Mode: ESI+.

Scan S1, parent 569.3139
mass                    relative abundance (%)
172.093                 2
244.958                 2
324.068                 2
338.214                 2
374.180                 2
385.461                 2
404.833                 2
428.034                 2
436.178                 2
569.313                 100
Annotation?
Best ion formula, uncertain: C24H50NaO13+. This ion alone may not settle the call. Retention 566 s.

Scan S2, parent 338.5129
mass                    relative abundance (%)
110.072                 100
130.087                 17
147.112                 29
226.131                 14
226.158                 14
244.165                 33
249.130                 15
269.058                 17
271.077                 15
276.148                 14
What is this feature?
Not annotated. Retention 90 s.

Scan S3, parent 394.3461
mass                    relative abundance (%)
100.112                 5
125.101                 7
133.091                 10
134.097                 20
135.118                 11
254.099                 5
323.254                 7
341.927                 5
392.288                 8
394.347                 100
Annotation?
Best ion formula, uncertain: C28H44N+. A better scan would help confirm this. Retention 413 s.

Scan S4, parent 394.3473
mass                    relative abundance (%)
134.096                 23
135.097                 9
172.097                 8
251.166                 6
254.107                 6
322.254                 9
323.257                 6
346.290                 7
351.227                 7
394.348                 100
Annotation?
Likely DODPA, CC(C)(C)CC(C)(C)c1ccc(Nc2ccc(C(C)(C)CC(C)(C)C)cc2)cc1 (C28H43N, [M+H]+). Retention 174 s.

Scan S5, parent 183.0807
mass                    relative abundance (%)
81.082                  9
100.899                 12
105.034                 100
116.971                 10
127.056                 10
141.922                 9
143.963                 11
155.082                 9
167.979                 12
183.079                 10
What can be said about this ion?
[M+H]+ of C13H10O; best candidate, uncertain: Benzophenone, O=C(c1ccccc1)c1ccccc1. A better scan would help confirm this. Retention 377 s.
Possible structures for C13H10O [M+H]+ (probability): Benzophenone, O=C(c1ccccc1)c1ccccc1: 0.53 | Atractylodin, CC=CC#CC#CC=Cc1ccco1: 0.05 | something else: 0.42
Peak formulas, by exact mass: 105.034 C7H5O+ | 183.079 C13H11O+ (precursor)

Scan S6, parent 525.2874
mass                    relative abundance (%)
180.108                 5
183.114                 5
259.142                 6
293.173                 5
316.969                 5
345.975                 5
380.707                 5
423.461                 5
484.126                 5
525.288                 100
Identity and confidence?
Ion formula C22H46NaO12+; adduct and structure open. This ion alone may not settle the call. Retention 89 s.

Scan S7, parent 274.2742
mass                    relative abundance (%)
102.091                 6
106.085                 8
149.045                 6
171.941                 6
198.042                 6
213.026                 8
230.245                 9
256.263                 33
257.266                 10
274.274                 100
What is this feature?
Best ion formula, uncertain: C16H36NO2+. Retention 359 s.

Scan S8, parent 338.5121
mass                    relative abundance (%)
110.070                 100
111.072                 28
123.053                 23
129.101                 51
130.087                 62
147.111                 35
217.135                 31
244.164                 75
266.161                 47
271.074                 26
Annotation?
Not annotated. Retention 276 s.

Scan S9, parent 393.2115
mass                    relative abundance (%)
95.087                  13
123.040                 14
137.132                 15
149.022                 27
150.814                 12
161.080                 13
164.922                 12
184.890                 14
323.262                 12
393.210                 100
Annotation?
Small ions: 95.087 C7H11+. Retention 185 s.

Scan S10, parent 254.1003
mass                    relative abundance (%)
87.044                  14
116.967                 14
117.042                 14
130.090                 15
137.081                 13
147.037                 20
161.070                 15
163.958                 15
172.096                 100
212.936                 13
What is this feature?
Candidate ion formulas, none certain: C12H16NO5+ 0.18. Small ions: 87.044 C4H7O2+. Retention 85 s.

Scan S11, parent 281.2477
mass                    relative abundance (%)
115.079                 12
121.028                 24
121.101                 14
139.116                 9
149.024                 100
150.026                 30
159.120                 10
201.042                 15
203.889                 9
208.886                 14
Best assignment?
Best ion formula, uncertain: C18H33O2+. Some main peaks are unassigned, so the spectrum may be mixed. Retention 161 s.

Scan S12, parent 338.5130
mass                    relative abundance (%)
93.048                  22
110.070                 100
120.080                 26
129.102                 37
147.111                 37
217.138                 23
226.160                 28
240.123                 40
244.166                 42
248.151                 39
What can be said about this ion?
No annotation. Retention 89 s.

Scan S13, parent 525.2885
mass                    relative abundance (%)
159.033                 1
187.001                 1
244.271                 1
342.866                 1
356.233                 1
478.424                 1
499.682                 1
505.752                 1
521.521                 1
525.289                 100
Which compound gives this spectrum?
Best ion formula, uncertain: C22H46NaO12+. This ion alone may not settle the call. Retention 565 s.

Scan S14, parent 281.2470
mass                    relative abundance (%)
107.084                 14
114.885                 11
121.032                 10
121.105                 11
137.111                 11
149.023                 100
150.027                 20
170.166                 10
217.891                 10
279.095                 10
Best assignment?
No annotation. Retention 642 s.

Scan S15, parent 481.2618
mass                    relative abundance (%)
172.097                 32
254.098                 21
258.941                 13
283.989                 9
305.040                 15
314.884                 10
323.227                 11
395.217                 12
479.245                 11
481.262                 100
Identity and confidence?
Best ion formula, uncertain: C20H42NaO11+. This ion alone may not settle the call. Retention 91 s.

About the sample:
MS platform: maXis
Run type: blank
Project: Cave Bacteria Metabolic Profiling
